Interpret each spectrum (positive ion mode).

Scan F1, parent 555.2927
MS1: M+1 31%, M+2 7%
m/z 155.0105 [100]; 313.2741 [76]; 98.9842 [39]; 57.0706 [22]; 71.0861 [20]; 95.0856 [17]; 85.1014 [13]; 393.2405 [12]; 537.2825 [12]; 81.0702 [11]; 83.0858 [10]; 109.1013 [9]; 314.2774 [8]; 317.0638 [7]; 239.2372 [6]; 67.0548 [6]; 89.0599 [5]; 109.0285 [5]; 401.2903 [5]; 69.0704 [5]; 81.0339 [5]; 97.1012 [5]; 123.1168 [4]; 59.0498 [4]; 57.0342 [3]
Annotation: Probably LPI 16:0, C25H49O12P, as [M+H-H2O]+. Elutes at 13.6 min. Collision energy 30.
Peaks:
m/z 57.0706 C4H9+
m/z 67.0548 C5H7+
m/z 69.0704 C5H9+
m/z 71.0861 C5H11+
m/z 81.0339 C5H5O+
m/z 81.0702 C6H9+
m/z 83.0858 C6H11+
m/z 85.1014 C6H13+
m/z 89.0599 C4H9O2+
m/z 95.0856 C7H11+
m/z 97.1012 C7H13+
m/z 98.9842 H4O4P+
m/z 109.0285 C6H5O2+
m/z 109.1013 C8H13+
m/z 155.0105 C3H8O5P+
m/z 239.2372 C16H31O+
m/z 313.2741 C19H37O3+
m/z 317.0638 C9H18O10P+
m/z 393.2405 C19H38O6P+ loss of C6H10O5
m/z 401.2903 C22H41O6+ loss of C3H7O5P
m/z 537.2825 C25H46O10P+ loss of H2O

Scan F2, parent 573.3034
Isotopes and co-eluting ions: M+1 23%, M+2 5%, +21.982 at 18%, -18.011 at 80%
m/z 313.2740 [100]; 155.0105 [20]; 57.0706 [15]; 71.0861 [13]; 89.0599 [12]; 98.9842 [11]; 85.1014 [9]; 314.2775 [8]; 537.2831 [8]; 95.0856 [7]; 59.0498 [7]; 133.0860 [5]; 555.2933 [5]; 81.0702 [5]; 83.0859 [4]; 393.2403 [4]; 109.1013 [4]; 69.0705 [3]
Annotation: Probably LPI 16:0, C25H49O12P, as [M+H]+. Elutes at 13.6 min. Collision energy 30.
Peaks:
m/z 57.0706 C4H9+
m/z 59.0498 C3H7O+
m/z 71.0861 C5H11+
m/z 81.0702 C6H9+
m/z 83.0859 C6H11+
m/z 85.1014 C6H13+
m/z 89.0599 C4H9O2+
m/z 95.0856 C7H11+
m/z 98.9842 H4O4P+
m/z 109.1013 C8H13+
m/z 155.0105 C3H8O5P+
m/z 313.2740 C19H37O3+
m/z 393.2403 C19H38O6P+ loss of C6H12O6
m/z 537.2831 C25H46O10P+ loss of 2 H2O
m/z 555.2933 C25H48O11P+ loss of H2O

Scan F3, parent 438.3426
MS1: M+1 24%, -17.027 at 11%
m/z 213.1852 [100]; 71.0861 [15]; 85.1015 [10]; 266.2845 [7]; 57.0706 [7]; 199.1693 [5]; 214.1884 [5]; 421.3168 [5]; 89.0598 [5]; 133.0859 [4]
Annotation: Ion formula probably C22H48NO7+. Elutes at 13.6 min. Collision energy 30.
Peaks:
m/z 57.0706 C4H9+
m/z 71.0861 C5H11+
m/z 85.1015 C6H13+
m/z 89.0598 C4H9O2+
m/z 199.1693 C12H23O2+
m/z 213.1852 C13H25O2+
m/z 421.3168 C22H45O7+ loss of NH3

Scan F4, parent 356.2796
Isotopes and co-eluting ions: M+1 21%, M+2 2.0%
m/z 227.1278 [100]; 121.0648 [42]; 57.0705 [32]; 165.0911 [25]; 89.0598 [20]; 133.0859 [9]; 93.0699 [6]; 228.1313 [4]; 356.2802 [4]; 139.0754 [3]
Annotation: [M+NH4]+ of C20H34O4, probably CC(C)(C)CC(C)(C)c1ccc(OCCOCCOCCO)cc1. Class: Benzene and substituted derivatives. Elutes at 13.7 min. Collision energy 30.
Peaks:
m/z 57.0705 C4H9+ from *C(C)(C)C
m/z 93.0699 C7H9+
m/z 121.0648 C8H9O+
m/z 165.0911 C10H13O2+ loss of C10H25NO2
m/z 227.1278 C12H19O4+ from *c1ccc(OCCOCCOCCO)cc1
m/z 356.2802 precursor
Ranked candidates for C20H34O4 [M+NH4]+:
CC(C)(C)CC(C)(C)c1ccc(OCCOCCOCCO)cc1, p=0.73
none of these, p=0.27

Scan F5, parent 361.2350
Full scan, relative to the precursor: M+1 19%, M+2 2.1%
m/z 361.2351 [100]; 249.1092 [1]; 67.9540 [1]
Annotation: Ion formula probably C20H34NaO4+. Elutes at 13.7 min. Collision energy 30.
Peaks:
m/z 249.1092 C12H18NaO4+ loss of C8H16
m/z 361.2351 precursor

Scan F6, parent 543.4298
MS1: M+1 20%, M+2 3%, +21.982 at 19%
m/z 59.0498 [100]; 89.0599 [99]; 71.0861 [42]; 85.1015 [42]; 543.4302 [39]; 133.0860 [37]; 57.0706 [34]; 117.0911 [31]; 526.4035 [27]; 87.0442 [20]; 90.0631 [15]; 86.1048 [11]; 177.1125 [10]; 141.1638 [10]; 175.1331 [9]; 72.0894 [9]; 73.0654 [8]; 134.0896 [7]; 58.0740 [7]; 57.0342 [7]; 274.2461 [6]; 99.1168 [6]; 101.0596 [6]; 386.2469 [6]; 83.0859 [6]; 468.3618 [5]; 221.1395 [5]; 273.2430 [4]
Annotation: [M+NH4]+ of C27H56O9; a weak lead is CCCCCCCCCCOCC(C)OCCOCCOCCOCCOCCOCCOCCO or something close to it. Class: Organooxygen compounds. The selected precursor is its M+1 isotope peak. Elutes at 13.7 min. Collision energy 30.

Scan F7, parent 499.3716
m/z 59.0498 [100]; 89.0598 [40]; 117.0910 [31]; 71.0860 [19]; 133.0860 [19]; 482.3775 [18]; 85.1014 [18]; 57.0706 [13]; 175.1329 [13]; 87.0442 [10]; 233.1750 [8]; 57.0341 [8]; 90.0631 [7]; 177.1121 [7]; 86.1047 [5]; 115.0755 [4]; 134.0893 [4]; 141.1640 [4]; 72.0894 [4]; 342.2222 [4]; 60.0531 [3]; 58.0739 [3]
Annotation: Fragments with one fitting formula: 117.0910 C6H13O2+, 89.0598 C4H9O2+, 87.0442 C4H7O2+, 85.1014 C6H13+, 71.0860 C5H11+, 57.0341 C3H5O+. Commonly read as 89.0598 (polyethylene glycol unit), though other structures fit. The spectrum may be mixed. Elutes at 13.7 min. Collision energy 30.

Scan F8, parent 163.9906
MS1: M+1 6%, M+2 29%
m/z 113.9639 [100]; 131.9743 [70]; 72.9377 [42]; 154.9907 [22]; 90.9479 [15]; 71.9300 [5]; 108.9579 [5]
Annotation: Likely inorganic or metal-containing ion. Elutes at 13.7 min. Collision energy 30.

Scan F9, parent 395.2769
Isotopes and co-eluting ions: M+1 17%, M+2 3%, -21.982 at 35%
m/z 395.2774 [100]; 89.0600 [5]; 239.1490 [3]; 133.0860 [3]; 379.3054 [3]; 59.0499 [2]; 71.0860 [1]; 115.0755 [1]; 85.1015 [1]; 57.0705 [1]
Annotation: Likely formula C21H40O5 ([M+Na]+, ion C21H40NaO5+). Elutes at 13.8 min. Collision energy 30.
Peaks:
m/z 57.0705 C4H9+
m/z 59.0499 C3H7O+
m/z 71.0860 C5H11+
m/z 85.1015 C6H13+
m/z 115.0755 C6H11O2+
m/z 395.2774 precursor

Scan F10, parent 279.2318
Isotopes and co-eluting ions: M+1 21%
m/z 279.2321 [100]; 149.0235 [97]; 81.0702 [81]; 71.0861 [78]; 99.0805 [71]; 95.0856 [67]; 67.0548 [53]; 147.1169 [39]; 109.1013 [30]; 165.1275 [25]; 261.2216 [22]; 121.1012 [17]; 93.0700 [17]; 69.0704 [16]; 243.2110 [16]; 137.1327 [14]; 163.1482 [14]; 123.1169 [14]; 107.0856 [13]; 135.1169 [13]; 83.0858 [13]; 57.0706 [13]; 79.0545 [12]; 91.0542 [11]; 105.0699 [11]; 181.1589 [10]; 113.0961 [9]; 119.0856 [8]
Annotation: Composition C18H31O2+; not identified further. Class: Fatty Acyls. Elutes at 13.8 min. Collision energy 30.
Peaks:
m/z 57.0706 C4H9+
m/z 67.0548 C5H7+
m/z 69.0704 C5H9+
m/z 71.0861 C5H11+
m/z 79.0545 C6H7+
m/z 81.0702 C6H9+ loss of C12H22O2
m/z 83.0858 C6H11+ loss of C12H20O2
m/z 91.0542 C7H7+ loss of C11H24O2
m/z 93.0700 C7H9+ loss of C11H22O2
m/z 95.0856 C7H11+ loss of C11H20O2
m/z 99.0805 C6H11O+ loss of C12H20O
m/z 105.0699 C8H9+ loss of C10H22O2
m/z 107.0856 C8H11+ loss of C10H20O2
m/z 109.1013 C8H13+ loss of C10H18O2
m/z 113.0961 C7H13O+ loss of C11H18O
m/z 119.0856 C9H11+ loss of C9H20O2
m/z 121.1012 C9H13+ loss of C9H18O2
m/z 123.1169 C9H15+ loss of C9H16O2
m/z 135.1169 C10H15+ loss of C8H16O2
m/z 137.1327 C10H17+ loss of C8H14O2
m/z 147.1169 C11H15+ loss of C7H16O2
m/z 163.1482 C12H19+ loss of C6H12O2
m/z 165.1275 C11H17O+ loss of C7H14O
m/z 181.1589 C12H21O+ loss of C6H10O
m/z 243.2110 C18H27+ loss of 2 H2O
m/z 261.2216 C18H29O+ loss of H2O
m/z 279.2321 precursor

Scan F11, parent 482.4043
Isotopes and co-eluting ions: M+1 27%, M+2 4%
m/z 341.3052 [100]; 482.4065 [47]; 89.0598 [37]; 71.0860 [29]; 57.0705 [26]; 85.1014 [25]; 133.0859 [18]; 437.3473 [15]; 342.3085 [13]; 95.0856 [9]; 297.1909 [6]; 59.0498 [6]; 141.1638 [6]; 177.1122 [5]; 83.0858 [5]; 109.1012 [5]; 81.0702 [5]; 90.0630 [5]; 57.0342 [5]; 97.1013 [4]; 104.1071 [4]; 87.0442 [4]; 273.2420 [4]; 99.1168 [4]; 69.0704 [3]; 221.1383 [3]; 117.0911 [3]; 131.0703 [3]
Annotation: Likely formula C25H52O7 ([M+NH4]+, ion C25H56NO7+). Class: Organooxygen compounds. A better scan would help confirm this. Elutes at 13.9 min. Collision energy 30.
Peaks:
m/z 57.0342 C3H5O+
m/z 57.0705 C4H9+
m/z 59.0498 C3H7O+
m/z 71.0860 C5H11+
m/z 81.0702 C6H9+
m/z 83.0858 C6H11+
m/z 85.1014 C6H13+
m/z 95.0856 C7H11+
m/z 97.1013 C7H13+
m/z 109.1012 C8H13+
m/z 141.1638 C10H21+
m/z 297.1909 C13H29O7+ loss of C12H27N
m/z 437.3473 C23H49O7+ loss of C2H7N
m/z 482.4065 precursor
Ranked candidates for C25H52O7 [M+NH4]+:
CCCCCCCCCCOCC(C)OCC(C)OCC(C)OCCOCCOCCO (in silico), p=0.19
CCCCCCCCCCCCCOCCOCCOCCOCCOCCOCCO, p=0.03
none of these, p=0.78

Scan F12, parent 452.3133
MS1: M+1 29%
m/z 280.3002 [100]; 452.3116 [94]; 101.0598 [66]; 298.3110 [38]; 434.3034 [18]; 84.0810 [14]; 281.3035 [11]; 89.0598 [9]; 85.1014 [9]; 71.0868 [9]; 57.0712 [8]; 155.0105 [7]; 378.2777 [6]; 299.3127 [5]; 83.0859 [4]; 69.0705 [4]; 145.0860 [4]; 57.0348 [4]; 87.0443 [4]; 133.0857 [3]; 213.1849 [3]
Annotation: Probably LPE O-17:1, C22H46NO6P, as [M+H]+. Elutes at 13.9 min. Collision energy 30.
Peaks:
m/z 69.0705 C5H9+
m/z 83.0859 C6H11+
m/z 84.0810 C5H10N+
m/z 85.1014 C6H13+
m/z 101.0598 C5H9O2+
m/z 145.0860 C7H13O3+
m/z 155.0105 C3H8O5P+
m/z 280.3002 C19H38N+ loss of C3H9O6P
m/z 298.3110 C19H40NO+ loss of C3H7O5P
m/z 378.2777 C19H41NO4P+ loss of C3H6O2
m/z 434.3034 C22H45NO5P+ loss of H2O
m/z 452.3116 precursor

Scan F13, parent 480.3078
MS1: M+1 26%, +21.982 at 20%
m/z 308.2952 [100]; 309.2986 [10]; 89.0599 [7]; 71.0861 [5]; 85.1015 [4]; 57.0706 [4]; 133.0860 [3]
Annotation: [M+H]+ of C23H46NO7P; a weak lead is GP-NAE 18:1, CCCCCCCCC=CCCCCCCCC(=O)NCCOP(=O)(O)OCC(O)CO or something close to it. Class: Glycerophospholipids. Elutes at 13.9 min. Collision energy 30.
Peaks:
m/z 71.0861 C5H11+
m/z 85.1015 C6H13+
m/z 89.0599 C4H9O2+
m/z 308.2952 C20H38NO+ loss of C3H9O6P
Ranked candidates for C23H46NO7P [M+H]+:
GP-NAE 18:1, CCCCCCCCC=CCCCCCCCC(=O)NCCOP(=O)(O)OCC(O)CO, p=0.58
CCCCCCCCC=CCCCCCCCC(=O)C(CN)OP(=O)(O)OCC(O)CO, p=0.04
none of these, p=0.38

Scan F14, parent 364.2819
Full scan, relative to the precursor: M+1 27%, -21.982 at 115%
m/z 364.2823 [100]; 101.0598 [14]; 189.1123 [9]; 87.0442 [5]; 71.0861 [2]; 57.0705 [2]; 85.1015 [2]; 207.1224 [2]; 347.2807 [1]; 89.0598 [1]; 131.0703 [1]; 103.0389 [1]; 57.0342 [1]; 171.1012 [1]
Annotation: Probably Cer 20:1;O2, C20H39NO3, as [M+Na]+. This ion alone may not settle the call. Elutes at 14.0 min. Collision energy 30.
Peaks:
m/z 57.0342 C3H5O+
m/z 57.0705 C4H9+
m/z 71.0861 C5H11+
m/z 85.1015 C6H13+
m/z 87.0442 C4H7O2+
m/z 101.0598 C5H9O2+
m/z 103.0389 C4H7O3+
m/z 131.0703 C6H11O3+
m/z 171.1012 C9H15O3+ loss of C11H24NNa
m/z 364.2823 precursor

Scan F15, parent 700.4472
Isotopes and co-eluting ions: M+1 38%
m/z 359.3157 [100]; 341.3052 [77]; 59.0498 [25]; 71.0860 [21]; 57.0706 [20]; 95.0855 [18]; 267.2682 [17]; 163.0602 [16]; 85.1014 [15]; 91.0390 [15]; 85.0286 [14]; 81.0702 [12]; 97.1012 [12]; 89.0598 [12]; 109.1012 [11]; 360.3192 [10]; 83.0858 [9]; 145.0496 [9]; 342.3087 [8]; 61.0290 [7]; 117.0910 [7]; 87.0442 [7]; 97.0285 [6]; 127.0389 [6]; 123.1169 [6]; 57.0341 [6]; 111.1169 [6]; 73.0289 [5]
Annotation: Ion formula probably C33H66NO14+. Elutes at 14.0 min. Collision energy 30.
Peaks:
m/z 57.0341 C3H5O+
m/z 57.0706 C4H9+
m/z 59.0498 C3H7O+
m/z 61.0290 C2H5O2+
m/z 71.0860 C5H11+
m/z 73.0289 C3H5O2+
m/z 81.0702 C6H9+
m/z 83.0858 C6H11+
m/z 85.0286 C4H5O2+
m/z 85.1014 C6H13+
m/z 87.0442 C4H7O2+
m/z 89.0598 C4H9O2+
m/z 91.0390 C3H7O3+
m/z 95.0855 C7H11+
m/z 97.0285 C5H5O2+
m/z 97.1012 C7H13+
m/z 109.1012 C8H13+
m/z 111.1169 C8H15+
m/z 117.0910 C6H13O2+
m/z 123.1169 C9H15+
m/z 127.0389 C6H7O3+
m/z 145.0496 C6H9O4+
m/z 163.0602 C6H11O5+
m/z 267.2682 C18H35O+
m/z 341.3052 C21H41O3+
m/z 359.3157 C21H43O4+

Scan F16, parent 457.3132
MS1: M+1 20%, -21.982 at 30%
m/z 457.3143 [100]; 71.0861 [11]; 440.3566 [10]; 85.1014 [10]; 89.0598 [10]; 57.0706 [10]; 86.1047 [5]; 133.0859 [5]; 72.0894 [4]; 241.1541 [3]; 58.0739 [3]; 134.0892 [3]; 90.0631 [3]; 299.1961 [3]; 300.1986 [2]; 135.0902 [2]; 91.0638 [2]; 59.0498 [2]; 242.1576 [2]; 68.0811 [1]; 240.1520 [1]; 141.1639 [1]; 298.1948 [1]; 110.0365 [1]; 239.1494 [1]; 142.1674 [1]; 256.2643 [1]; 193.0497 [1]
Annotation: Ion formula probably C23H46NaO7+. The call may need more than this one scan. Elutes at 14.0 min. Collision energy 30.
Peaks:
m/z 57.0706 C4H9+
m/z 59.0498 C3H7O+
m/z 71.0861 C5H11+
m/z 85.1014 C6H13+
m/z 89.0598 C4H9O2+
m/z 110.0365 C6H6O2+•
m/z 141.1639 C10H21+
m/z 239.1494 C10H23O6+
m/z 457.3143 precursor
Ranked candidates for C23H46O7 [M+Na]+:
CCCCCCCCCCCCCOCCOCCOCCOCCOCC(=O)O, p=0.16
none of these, p=0.84

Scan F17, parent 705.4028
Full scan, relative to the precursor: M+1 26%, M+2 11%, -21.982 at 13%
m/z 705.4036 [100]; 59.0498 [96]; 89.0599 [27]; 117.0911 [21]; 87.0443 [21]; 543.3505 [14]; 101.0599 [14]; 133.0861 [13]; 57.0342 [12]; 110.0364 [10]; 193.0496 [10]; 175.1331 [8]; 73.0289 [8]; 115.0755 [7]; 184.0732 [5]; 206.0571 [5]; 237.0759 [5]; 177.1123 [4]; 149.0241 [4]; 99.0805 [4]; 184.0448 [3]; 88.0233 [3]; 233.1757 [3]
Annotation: Ion formula probably C33H62NaO14+. Elutes at 14.0 min. Collision energy 30.
Peaks:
m/z 57.0342 C3H5O+
m/z 59.0498 C3H7O+
m/z 73.0289 C3H5O2+
m/z 87.0443 C4H7O2+
m/z 89.0599 C4H9O2+
m/z 99.0805 C6H11O+
m/z 101.0599 C5H9O2+
m/z 110.0364 C6H6O2+•
m/z 115.0755 C6H11O2+
m/z 117.0911 C6H13O2+
m/z 149.0241 C8H5O3+
m/z 175.1331 C9H19O3+
m/z 177.1123 C8H17O4+
m/z 193.0496 C10H9O4+
m/z 237.0759 C12H13O5+
m/z 543.3505 C27H52NaO9+ loss of C6H10O5
m/z 705.4036 precursor

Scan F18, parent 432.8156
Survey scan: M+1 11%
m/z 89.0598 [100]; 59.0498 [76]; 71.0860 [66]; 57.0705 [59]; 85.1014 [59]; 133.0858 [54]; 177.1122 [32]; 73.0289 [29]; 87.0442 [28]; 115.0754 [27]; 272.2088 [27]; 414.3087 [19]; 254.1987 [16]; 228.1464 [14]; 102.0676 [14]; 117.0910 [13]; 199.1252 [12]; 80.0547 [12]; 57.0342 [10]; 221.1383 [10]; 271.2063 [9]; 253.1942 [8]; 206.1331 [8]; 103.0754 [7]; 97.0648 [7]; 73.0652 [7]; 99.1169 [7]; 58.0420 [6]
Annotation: Fragments with one fitting formula: 117.0910 C6H13O2+, 115.0754 C6H11O2+, 103.0754 C5H11O2+, 99.1169 C7H15+, 97.0648 C6H9O+, 89.0598 C4H9O2+, 87.0442 C4H7O2+, 85.1014 C6H13+, 73.0652 C4H9O+, 73.0289 C3H5O2+, 71.0860 C5H11+, 59.0498 C3H7O+. Commonly read as 89.0598 (polyethylene glycol unit), though other structures fit. Elutes at 14.0 min. Collision energy 30.

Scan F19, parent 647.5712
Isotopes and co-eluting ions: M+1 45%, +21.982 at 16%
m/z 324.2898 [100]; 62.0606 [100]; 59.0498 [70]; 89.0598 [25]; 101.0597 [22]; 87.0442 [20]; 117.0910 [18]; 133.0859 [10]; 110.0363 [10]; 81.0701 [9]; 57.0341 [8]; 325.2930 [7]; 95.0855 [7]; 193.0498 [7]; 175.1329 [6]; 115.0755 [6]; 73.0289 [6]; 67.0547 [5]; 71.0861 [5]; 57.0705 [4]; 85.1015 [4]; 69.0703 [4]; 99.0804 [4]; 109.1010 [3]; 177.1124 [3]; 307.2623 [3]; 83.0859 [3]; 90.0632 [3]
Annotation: The ion at 324.2898 would be the monomer if this is a proton-bound dimer. Fragments with one fitting formula: 117.0910 C6H13O2+, 115.0755 C6H11O2+, 101.0597 C5H9O2+, 95.0855 C7H11+, 89.0598 C4H9O2+, 87.0442 C4H7O2+, 81.0701 C6H9+, 73.0289 C3H5O2+, 62.0606 C2H8NO+, 59.0498 C3H7O+, 57.0341 C3H5O+. Commonly read as 89.0598 (polyethylene glycol unit), though other structures fit. Elutes at 14.0 min. Collision energy 30.

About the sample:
MS platform: Thermo Scientific Q Exactive Plus
